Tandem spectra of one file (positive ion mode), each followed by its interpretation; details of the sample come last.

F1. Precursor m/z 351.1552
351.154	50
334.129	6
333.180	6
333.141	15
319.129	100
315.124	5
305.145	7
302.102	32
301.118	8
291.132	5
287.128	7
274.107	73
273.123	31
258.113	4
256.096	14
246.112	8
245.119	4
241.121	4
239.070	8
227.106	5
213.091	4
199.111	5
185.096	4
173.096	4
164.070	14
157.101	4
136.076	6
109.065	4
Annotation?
Composition C17H23N2O6+; not identified further. This scan alone may not settle the call. Confidence 0.90. It comes off at 3.9 min.
Assigned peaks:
  109.065 C7H9O+
  136.076 C8H10NO+
  164.070 C9H10NO2+
  173.096 C12H13O+
  185.096 C13H13O+
  199.111 C14H15O+
  213.091 C14H13O2+
  227.106 C15H15O2+
  239.070 C15H11O3+
  246.112 C14H16NO3+
  256.096 C15H14NO3+ (C2H9NO3 lost)
  258.113 C15H16NO3+ (C2H7NO3 lost)
  273.123 C15H17N2O3+ (C2H6O3 lost)
  274.107 C15H16NO4+ (C2H7NO2 lost)
  301.118 C16H17N2O4+ (CH6O2 lost)
  302.102 C16H16NO5+ (CH7NO lost)
  319.129 C16H19N2O5+ (CH4O lost)
  334.129 C17H20NO6+ (NH3 lost)
  351.154 C17H23N2O6+ precursor

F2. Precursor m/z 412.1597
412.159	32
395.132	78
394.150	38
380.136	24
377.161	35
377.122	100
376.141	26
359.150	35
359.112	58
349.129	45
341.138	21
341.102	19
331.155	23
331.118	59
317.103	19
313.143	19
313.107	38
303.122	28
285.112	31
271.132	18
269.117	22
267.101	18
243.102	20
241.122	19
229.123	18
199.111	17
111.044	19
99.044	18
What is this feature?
Composition C19H26NO9+; not identified further. Confidence 0.99. It comes off at 3.7 min.
Assigned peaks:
  99.044 C5H7O2+
  111.044 C6H7O2+
  199.111 C14H15O+
  229.123 C15H17O2+
  241.122 C16H17O2+
  243.102 C15H15O3+
  267.101 C17H15O3+
  269.117 C17H17O3+
  271.132 C17H19O3+
  285.112 C17H17O4+
  303.122 C17H19O5+
  313.107 C18H17O5+ (CH9NO4 lost)
  317.103 C17H17O6+ (C2H9NO3 lost)
  331.118 C18H19O6+ (CH7NO3 lost)
  341.102 C19H17O6+ (H9NO3 lost)
  349.129 C18H21O7+ (CH5NO2 lost)
  359.112 C19H19O7+ (2 H2O + NH3 lost)
  376.141 C19H22NO7+ (2 H2O lost)
  380.136 C18H22NO8+ (CH4O lost)
  394.150 C19H24NO8+ (H2O lost)
  395.132 C19H23O9+ (NH3 lost)
  412.159 C19H26NO9+ precursor

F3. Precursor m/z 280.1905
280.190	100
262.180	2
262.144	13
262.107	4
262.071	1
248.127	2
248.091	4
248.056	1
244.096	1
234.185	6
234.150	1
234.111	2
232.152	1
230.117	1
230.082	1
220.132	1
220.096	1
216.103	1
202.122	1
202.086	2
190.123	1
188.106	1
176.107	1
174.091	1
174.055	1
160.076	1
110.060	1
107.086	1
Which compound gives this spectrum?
Tentative composition C16H26NO3+. It comes off at 3.7 min.

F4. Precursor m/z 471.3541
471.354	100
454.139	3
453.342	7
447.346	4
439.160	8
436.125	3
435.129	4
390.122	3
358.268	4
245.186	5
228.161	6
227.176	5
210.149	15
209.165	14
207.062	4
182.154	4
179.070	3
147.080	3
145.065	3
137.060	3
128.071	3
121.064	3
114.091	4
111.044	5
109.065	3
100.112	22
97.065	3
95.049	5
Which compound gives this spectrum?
Likely formula C24H46N4O5 ([M+H]+, ion C24H47N4O5+). Confidence 0.76. It comes off at 4.0 min.
Assigned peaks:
  95.049 C6H7O+
  97.065 C6H9O+
  100.112 C6H14N+
  109.065 C7H9O+
  111.044 C6H7O2+
  114.091 C6H12NO+
  121.064 C8H9O+
  128.071 C6H10NO2+
  137.060 C8H9O2+
  145.065 C10H9O+
  147.080 C10H11O+
  179.070 C10H11O3+
  182.154 C11H20NO+
  209.165 C12H21N2O+
  210.149 C12H20NO2+
  227.176 C12H23N2O2+
  245.186 C12H25N2O3+
  471.354 C24H47N4O5+ precursor

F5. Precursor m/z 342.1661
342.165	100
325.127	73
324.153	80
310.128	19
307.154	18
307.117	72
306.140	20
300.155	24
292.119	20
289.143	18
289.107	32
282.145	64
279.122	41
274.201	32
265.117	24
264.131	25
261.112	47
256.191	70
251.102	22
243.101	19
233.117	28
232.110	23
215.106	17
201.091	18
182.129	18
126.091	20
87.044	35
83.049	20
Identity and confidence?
Tentative composition C15H24N3O6+. It comes off at 4.0 min.

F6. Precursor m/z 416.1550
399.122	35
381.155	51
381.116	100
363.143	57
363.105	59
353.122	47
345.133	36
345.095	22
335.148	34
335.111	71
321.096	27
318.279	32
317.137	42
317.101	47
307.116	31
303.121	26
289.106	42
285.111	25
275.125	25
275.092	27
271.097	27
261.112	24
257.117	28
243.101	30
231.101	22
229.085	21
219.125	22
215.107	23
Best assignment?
Composition C18H26NO10+; not identified further. It comes off at 4.0 min.

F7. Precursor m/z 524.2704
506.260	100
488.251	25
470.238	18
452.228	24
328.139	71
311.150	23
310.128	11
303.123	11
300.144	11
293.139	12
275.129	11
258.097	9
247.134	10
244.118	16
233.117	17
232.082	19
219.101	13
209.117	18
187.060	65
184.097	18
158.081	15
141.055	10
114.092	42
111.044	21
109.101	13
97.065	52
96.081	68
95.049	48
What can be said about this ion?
Likely formula C23H41NO12 ([M+H]+, ion C23H42NO12+). Confidence 0.72. It comes off at 3.8 min.
Assigned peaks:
  95.049 C6H7O+
  96.081 C6H10N+
  97.065 C6H9O+
  109.101 C8H13+
  111.044 C6H7O2+
  114.092 C6H12NO+
  141.055 C7H9O3+
  158.081 C7H12NO3+
  184.097 C9H14NO3+
  187.060 C8H11O5+
  209.117 C12H17O3+
  219.101 C13H15O3+
  232.082 C9H14NO6+
  233.117 C14H17O3+
  244.118 C11H18NO5+
  258.097 C11H16NO6+
  275.129 C16H19O4+
  300.144 C14H22NO6+
  452.228 C23H34NO8+ (H8O4 lost)
  470.238 C23H36NO9+ (3 H2O lost)
  488.251 C23H38NO10+ (2 H2O lost)
  506.260 C23H40NO11+ (H2O lost)

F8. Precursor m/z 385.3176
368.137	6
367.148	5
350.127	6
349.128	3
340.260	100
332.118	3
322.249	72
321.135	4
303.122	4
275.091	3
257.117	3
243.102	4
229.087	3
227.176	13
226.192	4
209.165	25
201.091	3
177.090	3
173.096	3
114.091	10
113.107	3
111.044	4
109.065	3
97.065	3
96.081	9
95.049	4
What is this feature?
Neutral losses: C2H7N to 340.260. By mass alone: 114.091 C6H12NO+, 96.081 C6H10N+. Candidate ion formulas, none certain: C20H41N4O3+ (score 0.24, explains 70%). It comes off at 3.7 min.

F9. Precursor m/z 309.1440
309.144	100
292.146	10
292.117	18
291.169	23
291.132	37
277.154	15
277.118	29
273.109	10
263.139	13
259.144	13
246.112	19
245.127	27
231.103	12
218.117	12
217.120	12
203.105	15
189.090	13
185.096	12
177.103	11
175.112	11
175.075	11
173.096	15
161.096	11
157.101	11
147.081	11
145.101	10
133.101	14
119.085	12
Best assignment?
Composition C15H21N2O5+; not identified further. This scan alone may not settle the call. Confidence 0.96. It comes off at 3.9 min.
Assigned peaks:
  119.085 C9H11+
  147.081 C10H11O+
  161.096 C11H13O+
  173.096 C12H13O+
  175.075 C11H11O2+
  175.112 C12H15O+
  185.096 C13H13O+
  218.117 C13H16NO2+ (C2H5NO3 lost)
  246.112 C14H16NO3+ (CH5NO2 lost)
  263.139 C14H19N2O3+ (CH2O2 lost)
  277.118 C14H17N2O4+ (CH4O lost)
  292.117 C15H18NO5+ (NH3 lost)
  309.144 C15H21N2O5+ precursor

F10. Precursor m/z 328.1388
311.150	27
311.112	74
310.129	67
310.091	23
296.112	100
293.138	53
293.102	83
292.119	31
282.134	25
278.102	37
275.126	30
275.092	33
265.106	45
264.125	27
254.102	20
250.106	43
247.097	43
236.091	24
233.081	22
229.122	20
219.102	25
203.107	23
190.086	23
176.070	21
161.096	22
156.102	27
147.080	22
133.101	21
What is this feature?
Neutral losses: NH3 to 311.112, CH4O to 296.112, H2O + NH3 to 293.102, CH2O2 to 282.134. By mass alone: 156.102 C8H14NO2+. It comes off at 3.7 min.

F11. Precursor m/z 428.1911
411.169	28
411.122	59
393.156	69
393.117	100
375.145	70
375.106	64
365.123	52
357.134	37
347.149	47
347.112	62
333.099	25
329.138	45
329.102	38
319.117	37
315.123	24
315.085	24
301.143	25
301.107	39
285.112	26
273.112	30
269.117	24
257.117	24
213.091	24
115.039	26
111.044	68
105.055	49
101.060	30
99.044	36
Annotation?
By mass alone: 115.039 C5H7O3+, 111.044 C6H7O2+, 105.055 C4H9O3+, 101.060 C5H9O2+, 99.044 C5H7O2+. It comes off at 3.9 min.

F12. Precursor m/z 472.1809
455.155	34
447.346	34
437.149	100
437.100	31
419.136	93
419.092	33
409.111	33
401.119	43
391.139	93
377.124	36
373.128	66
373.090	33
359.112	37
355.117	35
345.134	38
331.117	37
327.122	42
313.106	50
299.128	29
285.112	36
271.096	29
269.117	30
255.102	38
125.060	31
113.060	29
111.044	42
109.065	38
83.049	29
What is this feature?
Neutral losses: NH3 to 455.155. By mass alone: 125.060 C7H9O2+, 113.060 C6H9O2+, 111.044 C6H7O2+, 109.065 C7H9O+, 83.049 C5H7O+. It comes off at 3.7 min.

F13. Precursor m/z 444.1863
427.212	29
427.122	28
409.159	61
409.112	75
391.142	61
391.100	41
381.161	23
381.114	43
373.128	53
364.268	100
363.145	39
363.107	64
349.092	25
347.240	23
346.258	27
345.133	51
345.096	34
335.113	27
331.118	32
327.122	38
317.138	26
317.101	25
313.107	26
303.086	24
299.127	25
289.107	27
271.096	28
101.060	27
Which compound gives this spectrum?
Likely formula C20H26O10 ([M+NH4]+, ion C20H30NO10+). Confidence 0.94. It comes off at 3.7 min.
Assigned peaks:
  101.060 C5H9O2+
  299.127 C18H19O4+
  313.107 C18H17O5+
  317.101 C17H17O6+
  317.138 C18H21O5+
  327.122 C19H19O5+
  331.118 C18H19O6+
  335.113 C17H19O7+
  345.096 C18H17O7+ (C2H13NO3 lost)
  345.133 C19H21O6+ (CH9NO4 lost)
  349.092 C17H17O8+ (C3H13NO2 lost)
  363.107 C18H19O8+ (C2H11NO2 lost)
  363.145 C19H23O7+ (CH7NO3 lost)
  373.128 C20H21O7+ (H9NO3 lost)

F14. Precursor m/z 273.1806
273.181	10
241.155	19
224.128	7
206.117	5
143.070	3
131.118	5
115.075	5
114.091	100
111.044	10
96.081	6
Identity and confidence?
Likely formula C13H24N2O4 ([M+H]+, ion C13H25N2O4+). Confidence 0.99. It comes off at 3.9 min.
Candidates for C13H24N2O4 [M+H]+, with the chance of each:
  NC(=O)CCCCCNC(=O)CCCCCC(=O)O (in silico): 7%
  COC(=O)CCCCC(=O)NCCCCCC(N)=O (in silico): 5%
  not listed: 88%
Assigned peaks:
  96.081 C6H10N+
  111.044 C6H7O2+
  114.091 C6H12NO+
  115.075 C6H11O2+
  131.118 C6H15N2O+
  206.117 C12H16NO2+ (CH9NO2 lost)
  224.128 C12H18NO3+ (CH7NO lost)
  241.155 C12H21N2O3+ (CH4O lost)
  273.181 C13H25N2O4+ precursor

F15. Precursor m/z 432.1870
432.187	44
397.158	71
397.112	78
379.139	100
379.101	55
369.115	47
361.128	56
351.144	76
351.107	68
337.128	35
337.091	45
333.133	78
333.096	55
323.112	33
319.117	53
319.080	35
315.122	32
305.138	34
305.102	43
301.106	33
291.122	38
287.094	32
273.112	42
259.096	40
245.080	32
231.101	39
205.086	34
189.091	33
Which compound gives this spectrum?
Likely metal adduct ion. Confidence 0.69. It comes off at 3.9 min.

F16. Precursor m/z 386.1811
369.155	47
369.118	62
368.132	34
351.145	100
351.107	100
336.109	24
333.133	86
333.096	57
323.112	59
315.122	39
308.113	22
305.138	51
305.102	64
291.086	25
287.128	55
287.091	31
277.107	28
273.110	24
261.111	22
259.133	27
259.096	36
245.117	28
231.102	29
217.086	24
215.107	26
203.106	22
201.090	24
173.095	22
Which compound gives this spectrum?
Neutral losses: NH3 to 369.155, H2O + NH3 to 351.145. It comes off at 3.8 min.

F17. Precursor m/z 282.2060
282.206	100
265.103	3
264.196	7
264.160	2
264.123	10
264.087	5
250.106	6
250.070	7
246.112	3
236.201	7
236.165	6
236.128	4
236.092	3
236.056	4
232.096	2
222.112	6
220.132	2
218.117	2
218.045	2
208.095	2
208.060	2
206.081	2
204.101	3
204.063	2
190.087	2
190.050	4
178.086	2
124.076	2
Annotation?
Neutral losses: H2O to 264.196, CH2O2 to 236.201, C2H6O to 236.165. By mass alone: 124.076 C7H10NO+. It comes off at 3.9 min.

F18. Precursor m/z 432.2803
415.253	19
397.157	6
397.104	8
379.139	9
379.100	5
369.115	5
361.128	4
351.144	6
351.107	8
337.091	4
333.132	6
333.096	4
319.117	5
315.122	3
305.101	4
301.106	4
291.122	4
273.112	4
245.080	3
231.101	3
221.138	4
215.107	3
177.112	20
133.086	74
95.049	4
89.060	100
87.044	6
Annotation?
Tentative composition C18H42NO10+. This scan alone may not settle the call. Confidence 0.80. It comes off at 3.9 min.
Assigned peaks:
  87.044 C4H7O2+
  89.060 C4H9O2+
  177.112 C8H17O4+
  415.253 C18H39O10+ (NH3 lost)

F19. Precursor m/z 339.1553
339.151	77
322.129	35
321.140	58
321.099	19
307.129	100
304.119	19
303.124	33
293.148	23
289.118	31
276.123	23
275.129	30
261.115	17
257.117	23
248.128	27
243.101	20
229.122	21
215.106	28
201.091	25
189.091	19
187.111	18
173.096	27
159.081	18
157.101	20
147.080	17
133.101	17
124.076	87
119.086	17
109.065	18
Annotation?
Neutral losses: NH3 to 322.129, CH4O to 307.129, H2O + NH3 to 304.119. By mass alone: 124.076 C7H10NO+, 119.086 C9H11+, 109.065 C7H9O+. It comes off at 4.0 min.

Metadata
Source given for the study: environmental samples
MS platform: Q Exactive
Study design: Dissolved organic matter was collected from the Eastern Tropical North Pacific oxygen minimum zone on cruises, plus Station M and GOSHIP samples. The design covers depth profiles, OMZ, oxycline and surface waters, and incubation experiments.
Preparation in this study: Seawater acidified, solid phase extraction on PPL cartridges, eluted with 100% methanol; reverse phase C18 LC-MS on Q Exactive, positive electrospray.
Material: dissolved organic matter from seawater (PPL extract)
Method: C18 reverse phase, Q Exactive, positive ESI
Extract: solid phase extraction (PPL), methanol
Title: Lab ETNP 2017 and 2018
Keywords: DOM, marine metabolomes
